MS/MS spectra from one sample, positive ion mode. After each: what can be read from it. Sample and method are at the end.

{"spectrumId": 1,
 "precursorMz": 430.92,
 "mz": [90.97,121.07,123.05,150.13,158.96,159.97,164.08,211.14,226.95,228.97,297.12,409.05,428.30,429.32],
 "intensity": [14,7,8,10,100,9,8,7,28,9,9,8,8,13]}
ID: Reads as inorganic or metal-containing ion. RT 11.5 min.

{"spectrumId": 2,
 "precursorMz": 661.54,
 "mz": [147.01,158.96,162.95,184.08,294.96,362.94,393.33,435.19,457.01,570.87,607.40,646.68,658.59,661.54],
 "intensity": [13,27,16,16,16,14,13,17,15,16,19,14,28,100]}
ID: Reads as inorganic or metal-containing ion. RT 11.4 min.

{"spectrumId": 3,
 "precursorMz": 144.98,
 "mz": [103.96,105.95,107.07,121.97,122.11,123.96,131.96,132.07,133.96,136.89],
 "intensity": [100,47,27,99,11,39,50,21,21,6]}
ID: Reads as inorganic or metal-containing ion. RT 11.2 min.

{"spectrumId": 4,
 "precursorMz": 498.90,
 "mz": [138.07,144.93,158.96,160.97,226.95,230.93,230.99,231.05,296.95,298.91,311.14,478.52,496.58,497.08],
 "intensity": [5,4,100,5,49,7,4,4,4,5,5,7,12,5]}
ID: Reads as inorganic or metal-containing ion. RT 11.6 min.

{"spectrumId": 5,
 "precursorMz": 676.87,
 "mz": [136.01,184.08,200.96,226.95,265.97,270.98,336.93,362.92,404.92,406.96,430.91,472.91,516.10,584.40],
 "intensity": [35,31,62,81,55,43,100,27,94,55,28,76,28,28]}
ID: Reads as inorganic or metal-containing ion. RT 11.3 min.

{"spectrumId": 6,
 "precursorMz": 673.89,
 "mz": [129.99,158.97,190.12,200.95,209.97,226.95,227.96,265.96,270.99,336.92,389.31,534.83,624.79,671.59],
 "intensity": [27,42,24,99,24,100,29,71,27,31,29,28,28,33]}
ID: Reads as inorganic or metal-containing ion. RT 11.8 min.

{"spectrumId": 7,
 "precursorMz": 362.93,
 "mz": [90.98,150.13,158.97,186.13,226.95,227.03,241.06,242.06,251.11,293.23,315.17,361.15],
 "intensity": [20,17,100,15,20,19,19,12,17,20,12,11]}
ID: Reads as inorganic or metal-containing ion. This scan alone may not settle the call. RT 11.5 min.

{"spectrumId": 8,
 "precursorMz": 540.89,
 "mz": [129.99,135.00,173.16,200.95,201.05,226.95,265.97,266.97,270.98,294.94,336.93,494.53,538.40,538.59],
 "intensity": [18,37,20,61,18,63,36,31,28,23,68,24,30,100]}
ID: Reads as inorganic or metal-containing ion. RT 11.3 min.

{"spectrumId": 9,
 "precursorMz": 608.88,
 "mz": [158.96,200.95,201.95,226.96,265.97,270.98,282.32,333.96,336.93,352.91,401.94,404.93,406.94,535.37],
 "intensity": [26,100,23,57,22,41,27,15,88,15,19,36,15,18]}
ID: Reads as inorganic or metal-containing ion. RT 11.4 min.

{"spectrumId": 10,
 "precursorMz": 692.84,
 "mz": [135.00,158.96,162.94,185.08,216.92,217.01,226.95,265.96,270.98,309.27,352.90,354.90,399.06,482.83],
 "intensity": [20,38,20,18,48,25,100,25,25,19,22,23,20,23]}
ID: Reads as inorganic or metal-containing ion. RT 11.7 min.

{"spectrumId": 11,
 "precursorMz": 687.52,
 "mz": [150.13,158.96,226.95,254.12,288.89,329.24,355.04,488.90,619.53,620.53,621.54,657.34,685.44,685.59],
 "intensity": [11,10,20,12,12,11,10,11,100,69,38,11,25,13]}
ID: Reads as inorganic or metal-containing ion. RT 11.1 min.

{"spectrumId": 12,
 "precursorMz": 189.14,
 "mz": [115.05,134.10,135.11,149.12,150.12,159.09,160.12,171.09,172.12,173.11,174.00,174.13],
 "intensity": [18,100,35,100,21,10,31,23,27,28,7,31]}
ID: Best ion formula, uncertain: C12H17N2+. This scan alone may not settle the call. RT 11.1 min.

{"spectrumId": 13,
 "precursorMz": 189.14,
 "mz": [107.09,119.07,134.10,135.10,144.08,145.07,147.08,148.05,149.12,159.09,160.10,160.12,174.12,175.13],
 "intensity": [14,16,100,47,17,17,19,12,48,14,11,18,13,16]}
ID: Ion formula C12H17N2+; adduct and structure open. This scan alone may not settle the call. RT 11.6 min.

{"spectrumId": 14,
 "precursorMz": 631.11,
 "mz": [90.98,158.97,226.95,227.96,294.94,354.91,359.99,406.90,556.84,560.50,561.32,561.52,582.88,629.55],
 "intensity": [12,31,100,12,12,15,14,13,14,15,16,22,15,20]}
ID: Reads as inorganic or metal-containing ion. RT 11.1 min.

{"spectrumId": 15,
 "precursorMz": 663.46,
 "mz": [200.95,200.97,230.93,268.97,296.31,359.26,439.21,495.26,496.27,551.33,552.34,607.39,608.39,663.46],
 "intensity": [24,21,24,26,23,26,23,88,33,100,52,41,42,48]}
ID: Best ion formula, uncertain: C42H64O4P+. RT 11.3 min.

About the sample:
Organism: Homo sapiens
Instrument: maXis
Method: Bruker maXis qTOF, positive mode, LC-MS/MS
Clinical group: cystic fibrosis
Extract: ethyl acetate then methanol
Material: sputum
Data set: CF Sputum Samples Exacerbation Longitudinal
Tags: cystic fibrosis, sputum
